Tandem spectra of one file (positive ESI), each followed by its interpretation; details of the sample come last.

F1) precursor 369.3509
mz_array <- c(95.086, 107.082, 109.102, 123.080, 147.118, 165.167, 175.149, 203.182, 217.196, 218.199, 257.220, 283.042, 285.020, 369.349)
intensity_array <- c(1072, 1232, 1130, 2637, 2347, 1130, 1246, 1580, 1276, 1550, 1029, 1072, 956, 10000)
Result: The ion is C27H45+. A better scan would help confirm this. Eluted at 576 s.

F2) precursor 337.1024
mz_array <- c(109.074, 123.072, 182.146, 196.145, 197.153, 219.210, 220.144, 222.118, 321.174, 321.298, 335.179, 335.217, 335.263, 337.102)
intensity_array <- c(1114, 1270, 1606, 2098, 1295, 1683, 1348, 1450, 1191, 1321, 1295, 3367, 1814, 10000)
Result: Ion formula probably C18H18NaO5+. A better scan would help confirm this. Much of the strong signal is not assigned to this ion. Eluted at 576 s.

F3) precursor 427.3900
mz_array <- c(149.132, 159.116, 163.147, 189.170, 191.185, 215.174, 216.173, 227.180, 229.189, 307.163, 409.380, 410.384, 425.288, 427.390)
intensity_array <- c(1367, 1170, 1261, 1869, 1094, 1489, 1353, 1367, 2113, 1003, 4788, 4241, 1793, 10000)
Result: The ion is C30H51O+. A better scan would help confirm this. Eluted at 577 s.

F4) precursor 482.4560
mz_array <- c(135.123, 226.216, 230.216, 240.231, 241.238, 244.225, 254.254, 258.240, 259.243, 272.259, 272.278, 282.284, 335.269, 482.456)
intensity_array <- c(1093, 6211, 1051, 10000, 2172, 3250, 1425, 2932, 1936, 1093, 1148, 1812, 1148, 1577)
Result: C30H60NO3+; most likely C30H59NO3 as [M+H]+. No structure assigned. Class: Fatty Acyls. A better scan would help confirm this. (p = 0.88). Eluted at 578 s.

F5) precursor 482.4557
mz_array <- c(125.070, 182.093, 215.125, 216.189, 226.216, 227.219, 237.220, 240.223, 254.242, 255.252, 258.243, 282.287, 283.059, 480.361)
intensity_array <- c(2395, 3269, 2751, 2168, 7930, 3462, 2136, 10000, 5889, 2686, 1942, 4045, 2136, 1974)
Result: The ion is C30H60NO3+. A better scan would help confirm this. Much of the strong signal is not assigned to this ion. Eluted at 579 s.

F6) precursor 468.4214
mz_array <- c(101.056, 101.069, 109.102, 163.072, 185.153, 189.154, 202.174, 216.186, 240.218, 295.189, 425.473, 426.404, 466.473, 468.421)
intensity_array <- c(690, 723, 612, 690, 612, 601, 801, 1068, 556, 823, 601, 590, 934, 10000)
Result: Ion formula probably C32H54NO+. This ion alone may not settle the call. Eluted at 580 s.

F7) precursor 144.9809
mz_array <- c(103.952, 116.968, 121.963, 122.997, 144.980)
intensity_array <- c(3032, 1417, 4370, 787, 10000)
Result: Ion formula probably C2H7ClO3P+. Eluted at 582 s.

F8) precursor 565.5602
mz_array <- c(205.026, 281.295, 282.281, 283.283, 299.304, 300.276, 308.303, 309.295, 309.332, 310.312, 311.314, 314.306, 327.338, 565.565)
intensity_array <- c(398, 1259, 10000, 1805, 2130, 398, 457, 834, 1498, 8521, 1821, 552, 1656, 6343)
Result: Main product ions: 327.338 C20H43N2O+, 310.312 C20H40NO+, 299.304 C18H39N2O+, 282.281 C18H36NO+. Likely N-[2-(hexadecanoylamino)ethyl]octadecanamide, CCCCCCCCCCCCCCCCCC(=O)NCCNC(=O)CCCCCCCCCCCCCCC or a close isomer (C36H72N2O2, [M+H]+). (p = 0.71). Eluted at 586 s.
Candidates for C36H72N2O2 [M+H]+, with the chance of each: 0.71 N-[2-(hexadecanoylamino)ethyl]octadecanamide, CCCCCCCCCCCCCCCCCC(=O)NCCNC(=O)CCCCCCCCCCCCCCC; 0.29 something else

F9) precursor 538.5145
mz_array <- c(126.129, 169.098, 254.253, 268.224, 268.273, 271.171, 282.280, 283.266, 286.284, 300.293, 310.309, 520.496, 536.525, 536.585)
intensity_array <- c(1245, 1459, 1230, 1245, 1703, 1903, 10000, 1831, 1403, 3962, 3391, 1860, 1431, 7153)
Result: The ion is C34H68NO3+. A better scan would help confirm this. Eluted at 587 s.

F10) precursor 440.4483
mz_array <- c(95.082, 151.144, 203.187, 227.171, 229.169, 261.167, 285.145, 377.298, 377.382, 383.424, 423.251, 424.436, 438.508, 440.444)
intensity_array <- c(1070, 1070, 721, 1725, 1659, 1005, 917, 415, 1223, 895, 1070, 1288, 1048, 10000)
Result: Ion formula probably C28H58NO2+. A better scan would help confirm this. Much of the strong signal is not assigned to this ion. Eluted at 588 s.

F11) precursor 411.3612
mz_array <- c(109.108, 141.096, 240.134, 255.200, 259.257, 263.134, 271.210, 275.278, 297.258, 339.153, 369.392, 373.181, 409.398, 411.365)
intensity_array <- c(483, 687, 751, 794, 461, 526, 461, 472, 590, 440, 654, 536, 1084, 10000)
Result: Ion formula probably C29H47O+. A better scan would help confirm this. Eluted at 589 s.

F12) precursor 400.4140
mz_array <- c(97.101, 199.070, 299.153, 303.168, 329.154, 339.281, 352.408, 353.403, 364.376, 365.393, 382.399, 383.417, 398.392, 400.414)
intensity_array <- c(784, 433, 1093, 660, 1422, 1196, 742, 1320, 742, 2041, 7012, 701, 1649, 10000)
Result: Ion formula probably C25H54NO2+. A better scan would help confirm this. Eluted at 592 s.

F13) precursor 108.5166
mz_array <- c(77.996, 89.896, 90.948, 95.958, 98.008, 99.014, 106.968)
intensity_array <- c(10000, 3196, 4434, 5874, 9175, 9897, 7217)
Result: Reads as inorganic or metal-containing ion. A better scan would help confirm this. (p = 0.77). Eluted at 599 s.

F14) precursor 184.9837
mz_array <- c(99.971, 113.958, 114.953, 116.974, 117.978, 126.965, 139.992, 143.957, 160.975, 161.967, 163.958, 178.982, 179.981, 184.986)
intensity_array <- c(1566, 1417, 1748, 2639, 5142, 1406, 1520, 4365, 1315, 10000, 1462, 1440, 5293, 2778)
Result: Reads as inorganic or metal-containing ion. A better scan would help confirm this. (p = 0.74). Eluted at 599 s.

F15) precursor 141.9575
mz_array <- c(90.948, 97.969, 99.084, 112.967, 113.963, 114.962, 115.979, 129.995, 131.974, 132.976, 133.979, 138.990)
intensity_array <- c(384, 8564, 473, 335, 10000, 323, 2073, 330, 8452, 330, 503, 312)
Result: Reads as inorganic or metal-containing ion. (p = 0.80). Eluted at 601 s.

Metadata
Source: Homo sapiens
MS platform: maXis
Preparation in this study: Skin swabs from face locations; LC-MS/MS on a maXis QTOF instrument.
Treatment: Colgate facial cleanser
Material: facial skin swab
Time: day 1, 8 hours after first use
Study: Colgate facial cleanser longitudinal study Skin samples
Tags: Facial cleanser, skin, temporal
MassIVE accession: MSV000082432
